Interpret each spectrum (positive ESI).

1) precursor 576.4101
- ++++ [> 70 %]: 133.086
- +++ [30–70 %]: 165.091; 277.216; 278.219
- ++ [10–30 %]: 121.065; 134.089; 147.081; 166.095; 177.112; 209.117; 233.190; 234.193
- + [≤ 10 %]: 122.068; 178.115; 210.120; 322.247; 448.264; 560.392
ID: Tentatively Anapoe-X-114, CC(C)(C)CC(C)(C)c1ccc(OCCOCCOCCOCCOCCOCCOCCOCCO)cc1 or a related isomer (C30H54O9, [M+NH4]+). Estimated probability 0.52. RT = 634 s.
Candidates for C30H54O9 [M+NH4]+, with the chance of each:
- Anapoe-X-114, CC(C)(C)CC(C)(C)c1ccc(OCCOCCOCCOCCOCCOCCOCCOCCO)cc1 0.47
- CCCCCCCCc1ccc(OCCOCCOCCOCCOCCOCCOCCOCCO)cc1 0.08
- something else 0.45
Peaks:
- 277.216 C18H29O2+
- 233.190 C16H25O+
- 209.117 C12H17O3+
- 177.112 C8H17O4+
- 165.091 C10H13O2+
- 147.081 C10H11O+
- 133.086 C6H13O3+
- 121.065 C8H9O+

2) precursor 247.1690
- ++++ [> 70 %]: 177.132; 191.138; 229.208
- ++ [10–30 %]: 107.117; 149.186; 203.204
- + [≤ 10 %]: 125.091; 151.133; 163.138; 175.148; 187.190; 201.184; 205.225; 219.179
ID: Composition C16H23O2+; not identified further. A better scan would help confirm this. Some main peaks are unassigned, so the spectrum may be mixed. RT = 636 s

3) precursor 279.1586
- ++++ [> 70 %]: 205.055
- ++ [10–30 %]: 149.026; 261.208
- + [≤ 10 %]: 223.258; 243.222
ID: Composition C16H23O4+; not identified further. A better scan would help confirm this. Some main peaks are unassigned, so the spectrum may be mixed. RT = 592 s

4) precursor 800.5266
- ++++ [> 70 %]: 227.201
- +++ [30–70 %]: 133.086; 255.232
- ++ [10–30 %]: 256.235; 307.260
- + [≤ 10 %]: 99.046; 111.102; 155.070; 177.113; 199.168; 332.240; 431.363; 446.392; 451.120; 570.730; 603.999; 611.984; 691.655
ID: Likely formula C21H33N3O4 ([2M+NH4]+, ion C42H70N7O8+). This ion alone may not settle the call. Estimated probability 0.81. RT = 599 s.
Peaks:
- 431.363 C27H47N2O2+
- 332.240 C13H30N7O3+
- 255.232 C16H31O2+
- 227.201 C14H27O2+
- 155.070 C8H11O3+

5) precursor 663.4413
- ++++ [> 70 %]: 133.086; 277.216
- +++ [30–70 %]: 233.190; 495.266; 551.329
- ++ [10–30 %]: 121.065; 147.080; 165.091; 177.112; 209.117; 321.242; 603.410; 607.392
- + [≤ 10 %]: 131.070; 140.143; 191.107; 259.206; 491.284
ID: Fragments with one fitting formula: 140.143 C9H18N+, 133.086 C6H13O3+, 131.070 C6H11O3+, 121.065 C8H9O+. Possible markers: 133.086 (polyethylene glycol unit). RT = 620 s

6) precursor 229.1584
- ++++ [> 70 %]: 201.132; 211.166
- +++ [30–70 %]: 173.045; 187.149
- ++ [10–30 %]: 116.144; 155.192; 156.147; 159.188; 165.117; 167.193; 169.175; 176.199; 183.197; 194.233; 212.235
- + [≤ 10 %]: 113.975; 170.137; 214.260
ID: Composition C16H21O+; not identified further. A better scan would help confirm this. Some main peaks are unassigned, so the spectrum may be mixed. RT = 609 s

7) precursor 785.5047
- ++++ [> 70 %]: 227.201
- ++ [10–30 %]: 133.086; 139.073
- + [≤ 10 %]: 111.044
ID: Fragments with one fitting formula: 133.086 C6H13O3+, 111.044 C6H7O2+. Possible markers: 133.086 (polyethylene glycol unit). RT = 614 s

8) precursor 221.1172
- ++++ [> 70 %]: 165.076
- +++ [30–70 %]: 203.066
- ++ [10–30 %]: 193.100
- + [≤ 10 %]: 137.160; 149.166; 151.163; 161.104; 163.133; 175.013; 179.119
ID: Composition C13H17O3+; not identified further. A better scan would help confirm this. Some main peaks are unassigned, so the spectrum may be mixed. RT = 612 s

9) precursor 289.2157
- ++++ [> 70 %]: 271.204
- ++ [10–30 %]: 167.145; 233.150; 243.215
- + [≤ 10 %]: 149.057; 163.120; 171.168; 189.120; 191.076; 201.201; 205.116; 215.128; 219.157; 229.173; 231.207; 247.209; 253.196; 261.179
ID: Likely formula C19H28O2 ([M+H]+, ion C19H29O2+). RT = 599 s

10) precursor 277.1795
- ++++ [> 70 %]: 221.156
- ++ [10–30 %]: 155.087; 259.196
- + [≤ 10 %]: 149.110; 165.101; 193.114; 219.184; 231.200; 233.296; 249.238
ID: Composition C17H25O3+; not identified further. A better scan would help confirm this. Some main peaks are unassigned, so the spectrum may be mixed. RT = 589 s

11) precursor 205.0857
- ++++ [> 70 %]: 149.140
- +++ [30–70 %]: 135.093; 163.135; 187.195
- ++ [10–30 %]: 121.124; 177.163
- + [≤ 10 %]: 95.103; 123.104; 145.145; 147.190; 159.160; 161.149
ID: Ion formula probably C12H13O3+. A better scan would help confirm this. Some main peaks are unassigned, so the spectrum may be mixed. RT = 590 s

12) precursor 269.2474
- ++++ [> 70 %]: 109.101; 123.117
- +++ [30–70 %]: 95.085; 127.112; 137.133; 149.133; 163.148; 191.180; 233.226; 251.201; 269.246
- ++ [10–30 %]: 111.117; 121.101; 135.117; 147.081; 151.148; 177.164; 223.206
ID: Likely formula C17H32O2 ([M+H]+, ion C17H33O2+). Estimated probability 0.85. RT = 600 s.
Peaks:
- 269.246 C17H33O2+ (precursor)
- 233.226 C17H29+ loss of 2 H2O
- 223.206 C15H27O+ loss of C2H6O
- 191.180 C14H23+ loss of C3H10O2
- 151.148 C11H19+ loss of C6H14O2
- 137.133 C10H17+ loss of C7H16O2
- 135.117 C10H15+ loss of C7H18O2
- 127.112 C8H15O+ loss of C9H18O
- 123.117 C9H15+ loss of C8H18O2
- 121.101 C9H13+ loss of C8H20O2
- 111.117 C8H15+ loss of C9H18O2
- 109.101 C8H13+ loss of C9H20O2
- 95.085 C7H11+ loss of C10H22O2

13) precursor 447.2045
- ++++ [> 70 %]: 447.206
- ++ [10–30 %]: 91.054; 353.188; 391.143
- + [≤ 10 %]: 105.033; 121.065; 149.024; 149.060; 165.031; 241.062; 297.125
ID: Mass differences fit C4H8 to 391.143. Fragments with one fitting formula: 91.054 C7H7+. Possible markers: 91.054 (benzyl or tropylium). RT = 632 s

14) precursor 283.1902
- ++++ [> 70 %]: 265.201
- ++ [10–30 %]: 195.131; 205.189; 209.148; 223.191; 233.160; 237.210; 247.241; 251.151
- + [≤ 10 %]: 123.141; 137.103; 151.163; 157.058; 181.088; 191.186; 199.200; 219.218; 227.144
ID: Ion formula probably C16H27O4+. A better scan would help confirm this. Some main peaks are unassigned, so the spectrum may be mixed. RT = 608 s

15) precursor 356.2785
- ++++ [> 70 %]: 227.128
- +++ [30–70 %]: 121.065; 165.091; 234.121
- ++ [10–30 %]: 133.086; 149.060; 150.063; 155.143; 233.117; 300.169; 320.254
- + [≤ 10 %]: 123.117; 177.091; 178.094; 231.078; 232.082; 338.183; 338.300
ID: Likely formula C20H34O4 ([M+NH4]+, ion C20H38NO4+). Estimated probability 0.82. RT = 626 s.
Candidates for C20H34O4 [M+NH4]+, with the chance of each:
- CC(C)(C)CC(C)(C)c1ccc(OCCOCCOCCO)cc1 0.32
- 2-[2-(2-octoxyethoxy)ethoxy]ethoxybenzene, CCCCCCCCOCCOCCOCCOc1ccccc1 0.05
- something else 0.63
Peaks:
- 227.128 C12H19O4+ loss of C8H19N
- 177.091 C11H13O2+ loss of C9H25NO2
- 165.091 C10H13O2+ loss of C10H25NO2
- 155.143 C10H19O+
- 149.060 C9H9O2+
- 123.117 C9H15+
- 121.065 C8H9O+

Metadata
Sample origin: Homo sapiens
Instrument: LTQ Orbitrap Velos
Extract: MPLEx chloroform phase (lipids)
Material: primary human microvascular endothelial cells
Time: 24 h
Method: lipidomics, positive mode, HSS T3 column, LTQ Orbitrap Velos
Treatment: icMERS-CoV infection
Project: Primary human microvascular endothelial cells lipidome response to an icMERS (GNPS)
Tags: omics, lipidomics, MERS-CoV
Repository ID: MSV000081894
